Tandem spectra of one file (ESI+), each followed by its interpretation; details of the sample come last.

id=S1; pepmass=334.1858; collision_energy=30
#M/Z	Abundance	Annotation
97.0649	27	C6H9O+
99.0443	15	C5H7O2+
101.0592	13	C5H9O2+
103.8691	8
109.0646	15	C7H9O+
113.0594	26	C6H9O2+
115.0748	15	C6H11O2+
123.0802	8	C8H11O+
131.0701	16	C6H11O3+
133.0650	15	C9H9O+
168.8472	9
177.0909	41	C11H13O2+
194.1177	36
234.1490	100	C14H20NO2+
Annotation: Ion formula C15H28NO7+; adduct and structure open. This scan alone may not settle the call. The spectrum may be mixed. Eluted at 77 s.

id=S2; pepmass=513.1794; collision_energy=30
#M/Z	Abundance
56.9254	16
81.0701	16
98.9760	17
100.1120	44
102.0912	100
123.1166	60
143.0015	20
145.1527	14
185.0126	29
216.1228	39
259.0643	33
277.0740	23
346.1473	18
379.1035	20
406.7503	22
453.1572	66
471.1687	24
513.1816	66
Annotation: Mass differences fit C2H2O to 471.1687, C2H4O2 to 453.1572. By mass alone: 123.1166 C9H15+, 102.0912 C5H12NO+, 100.1120 C6H14N+, 81.0701 C6H9+. Eluted at 74 s.

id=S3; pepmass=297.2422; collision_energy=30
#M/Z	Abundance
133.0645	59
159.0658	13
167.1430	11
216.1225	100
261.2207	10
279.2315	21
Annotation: Ion formula C18H33O3+; adduct and structure open. This scan alone may not settle the call. Much of the strong signal is not assigned to this ion. The spectrum may be mixed. Eluted at 74 s.

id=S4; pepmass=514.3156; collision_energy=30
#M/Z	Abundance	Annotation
83.0855	6	C6H11+
84.0802	5	C5H10N+
100.1118	100	C6H14N+
102.0910	38	C5H12NO+
104.1068	12	C5H14NO+
108.0865	4
119.0855	15	C9H11+
123.1163	24	C9H15+
159.0659	4
184.0725	20	C9H12O4+•
202.1075	11	C9H16NO4+
216.1226	25	C10H18NO4+
234.1784	5
284.1863	4
334.7281	7
346.1478	7
357.8985	4
360.1648	6
406.7520	9
407.2450	5
514.3123	7	C30H44NO6+ (precursor)
Annotation: Ion formula probably C30H44NO6+. This scan alone may not settle the call. The spectrum may be mixed. Eluted at 77 s.

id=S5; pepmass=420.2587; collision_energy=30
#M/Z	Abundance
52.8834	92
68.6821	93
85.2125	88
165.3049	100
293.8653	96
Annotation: Ion formula probably C20H38NO8+. This scan alone may not settle the call. Much of the strong signal is not assigned to this ion. Eluted at 78 s.

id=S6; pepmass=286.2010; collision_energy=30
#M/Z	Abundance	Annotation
69.0698	47	C5H9+
115.0749	28	C6H11O2+
137.0960	37	C9H13O+
155.1066	100	C9H15O2+
173.1170	53	C9H17O3+
221.0907	25
240.2313	38
249.8045	27
Annotation: Ion formula probably C15H28NO4+. Eluted at 73 s.

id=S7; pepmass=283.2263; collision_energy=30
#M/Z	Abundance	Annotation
69.0695	15	C5H9+
83.0490	100	C5H7O+
97.0648	34	C6H9O+
109.1004	19	C8H13+
111.0805	16	C7H11O+
115.0750	89	C6H11O2+
121.1015	13	C9H13+
135.0819	13
135.1170	23	C10H15+
153.1266	18	C10H17O+
155.0722	11
183.1391	35
265.2164	33	C17H29O2+ loss of H2O
283.2301	23
Annotation: Ion formula probably C17H31O3+. The spectrum may be mixed. Eluted at 76 s.

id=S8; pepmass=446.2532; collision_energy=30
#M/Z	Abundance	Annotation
69.0336	2
85.0284	2
99.0440	2
107.0856	2
111.0432	2
113.0597	12	C6H9O2+
115.0760	2
119.0853	100	C9H11+
120.0885	2
129.0544	4	C6H9O3+
129.1742	2
133.0654	3
135.0802	34	C9H11O+
147.0655	4
281.1365	2
301.1137	2
415.2115	3
Annotation: C25H36NO6+; most likely C25H32O6 as [M+NH4]+. No structure assigned. Eluted at 74 s.
Candidates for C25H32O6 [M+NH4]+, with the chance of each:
  Cc1ccc(C2OC(C(O)CO)C3OC(c4ccc(C)c(C)c4)OC(C)C3O2)cc1C, p=13%
  Cc1ccc(C2OC3COC(c4ccc(C(C)C)cc4)OC3C(C(O)CO)O2)cc1C, p=9%
  Cc1ccc(C2OCC3OC(c4ccc(C(C)C)cc4)OC(C(O)CO)C3O2)cc1C, p=5%
  something else, p=73%

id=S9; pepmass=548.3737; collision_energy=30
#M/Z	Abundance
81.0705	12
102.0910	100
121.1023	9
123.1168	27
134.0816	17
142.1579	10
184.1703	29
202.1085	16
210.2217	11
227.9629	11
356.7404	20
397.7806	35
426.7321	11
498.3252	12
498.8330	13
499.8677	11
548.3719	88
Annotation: By mass alone: 123.1168 C9H15+, 102.0910 C5H12NO+. Eluted at 75 s.

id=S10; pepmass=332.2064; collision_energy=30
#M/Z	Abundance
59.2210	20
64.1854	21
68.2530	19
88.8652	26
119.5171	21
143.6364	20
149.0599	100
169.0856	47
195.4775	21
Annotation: Ion formula probably C16H30NO6+. This scan alone may not settle the call. Much of the strong signal is not assigned to this ion. Eluted at 76 s.

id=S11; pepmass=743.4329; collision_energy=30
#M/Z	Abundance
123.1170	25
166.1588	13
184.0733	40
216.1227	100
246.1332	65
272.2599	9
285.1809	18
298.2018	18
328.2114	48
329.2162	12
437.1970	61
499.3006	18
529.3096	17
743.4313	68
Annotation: By mass alone: 166.1588 C11H20N+, 123.1170 C9H15+. Eluted at 74 s.

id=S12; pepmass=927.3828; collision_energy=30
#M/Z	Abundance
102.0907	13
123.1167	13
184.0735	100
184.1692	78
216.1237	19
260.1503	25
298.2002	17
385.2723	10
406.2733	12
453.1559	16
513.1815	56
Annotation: By mass alone: 123.1167 C9H15+, 102.0907 C5H12NO+. The spectrum may be mixed. Eluted at 75 s.

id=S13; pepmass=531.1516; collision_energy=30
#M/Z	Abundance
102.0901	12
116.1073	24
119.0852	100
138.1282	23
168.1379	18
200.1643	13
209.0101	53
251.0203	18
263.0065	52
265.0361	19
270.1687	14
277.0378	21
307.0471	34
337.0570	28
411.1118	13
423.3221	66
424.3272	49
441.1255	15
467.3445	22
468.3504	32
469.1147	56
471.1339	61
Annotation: By mass alone: 168.1379 C10H18NO+, 119.0852 C9H11+. Eluted at 74 s.

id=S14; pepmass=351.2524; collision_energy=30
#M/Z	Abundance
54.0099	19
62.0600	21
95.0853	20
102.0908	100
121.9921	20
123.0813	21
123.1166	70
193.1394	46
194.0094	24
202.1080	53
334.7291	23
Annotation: By mass alone: 123.1166 C9H15+, 102.0908 C5H12NO+, 95.0853 C7H11+, 62.0600 C2H8NO+. Eluted at 76 s.

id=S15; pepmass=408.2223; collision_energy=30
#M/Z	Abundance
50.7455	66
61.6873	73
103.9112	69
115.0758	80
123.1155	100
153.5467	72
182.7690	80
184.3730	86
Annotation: Ion formula probably C18H34NO9+. Another ion of the same compound would help confirm this. Much of the strong signal is not assigned to this ion. Eluted at 75 s.

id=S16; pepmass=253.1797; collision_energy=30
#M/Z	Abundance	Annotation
69.0699	33	C5H9+
83.0855	33	C6H11+
95.0853	29	C7H11+
100.1125	39
123.0798	35	C8H11O+
135.1168	67	C10H15+
137.0958	36	C9H13O+
189.1298	29
222.9691	28
235.2070	30
253.1802	100	C15H25O3+ (precursor)
Annotation: Ion formula probably C15H25O3+. Eluted at 78 s.
Candidates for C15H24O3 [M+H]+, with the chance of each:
  CC(=O)C(CC1C(C(C)=O)CCC1(C)O)=C(C)C, p=7%
  COC(=O)C1(C)CC2C(=O)C(C)C1CC2C(C)C, p=4%
  something else, p=89%

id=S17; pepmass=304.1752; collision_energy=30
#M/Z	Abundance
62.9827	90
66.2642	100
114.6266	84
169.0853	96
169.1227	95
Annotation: Ion formula probably C14H26NO6+. Much of the strong signal is not assigned to this ion. Eluted at 75 s.

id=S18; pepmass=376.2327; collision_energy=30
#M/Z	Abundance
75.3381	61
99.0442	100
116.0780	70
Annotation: Ion formula probably C18H34NO7+. This scan alone may not settle the call. Eluted at 75 s.

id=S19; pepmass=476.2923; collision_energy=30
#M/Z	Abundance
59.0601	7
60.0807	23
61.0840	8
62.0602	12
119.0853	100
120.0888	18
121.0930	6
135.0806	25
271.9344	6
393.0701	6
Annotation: By mass alone: 135.0806 C9H11O+, 119.0853 C9H11+, 62.0602 C2H8NO+, 60.0807 C3H10N+, 59.0601 C2H7N2+. Eluted at 74 s.

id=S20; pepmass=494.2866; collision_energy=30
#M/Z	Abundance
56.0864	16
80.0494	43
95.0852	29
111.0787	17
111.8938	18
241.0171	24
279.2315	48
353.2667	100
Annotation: Ion formula probably C23H45NO8P+. Eluted at 75 s.

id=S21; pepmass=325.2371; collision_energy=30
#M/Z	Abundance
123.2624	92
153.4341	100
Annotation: Ion formula probably C19H33O4+. This scan alone may not settle the call. Much of the strong signal is not assigned to this ion. Eluted at 74 s.

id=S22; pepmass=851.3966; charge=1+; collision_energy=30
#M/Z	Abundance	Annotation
437.1931	100	C24H30NaO6+
438.1964	6
Annotation: Ion formula probably C48H60NaO12+. Eluted at 74 s.

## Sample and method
Species: Caenorhabditis elegans
Mass spectrometer: Thermo Orbitrap ID-X Tribrid
Medium: NGM plates with OP50, 51 mM NaCl
Material: whole worms (day 1 adults)
Time: day 1 adult
Method: positive mode lipidomics, C18
Genotype: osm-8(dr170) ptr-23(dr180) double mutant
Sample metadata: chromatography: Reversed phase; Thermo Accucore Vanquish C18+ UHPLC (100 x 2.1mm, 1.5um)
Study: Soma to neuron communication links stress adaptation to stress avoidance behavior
